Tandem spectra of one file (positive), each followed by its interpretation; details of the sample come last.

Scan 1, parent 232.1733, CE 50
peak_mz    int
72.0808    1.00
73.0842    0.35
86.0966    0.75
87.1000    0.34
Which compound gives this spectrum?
[M+H]+ of C11H22N2O3; a weak lead is ValylIsoleucine, CCC(C)C(NC(=O)C(N)C(C)C)C(=O)O or something close to it. What was isolated is the M+1 isotope of that ion. RT = 18.5 min

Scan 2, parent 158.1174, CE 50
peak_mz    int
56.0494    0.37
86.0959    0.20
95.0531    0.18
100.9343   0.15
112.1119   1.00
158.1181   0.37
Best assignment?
Ion C8H16NO2+, likely [M+H]+ of C8H15NO2; structure open. Class: Carboxylic acids and derivatives. RT = 18.5 min.
Peak assignments: 56.0494: C3H6N+; 86.0959: C5H12N+ (loss of C3H4O2); 112.1119: C7H14N+ (loss of CH2O2); 158.1181: C8H16NO2+ (precursor)
Structure candidates for C8H15NO2 [M+H]+, most likely first: 2-(ethenylamino)hexanoic acid, C=CNC(CCCC)C(=O)O (15%); not listed (85%)

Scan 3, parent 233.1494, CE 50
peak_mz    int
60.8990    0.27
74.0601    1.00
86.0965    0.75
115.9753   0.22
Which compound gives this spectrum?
Ion C10H21N2O4+, likely [M+H]+ of C10H20N2O4; structure open. Class: Carboxylic acids and derivatives. RT = 18.5 min.
Peak assignments: 74.0601: C3H8NO+; 86.0965: C5H12N+

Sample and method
Organism or sample type: Escherichia coli
MS platform: Thermo Orbitrap Exploris 240
Treatment: untreated growth control
Time: 4 h
Strain: clinical isolate
Material: culture supernatant
Title: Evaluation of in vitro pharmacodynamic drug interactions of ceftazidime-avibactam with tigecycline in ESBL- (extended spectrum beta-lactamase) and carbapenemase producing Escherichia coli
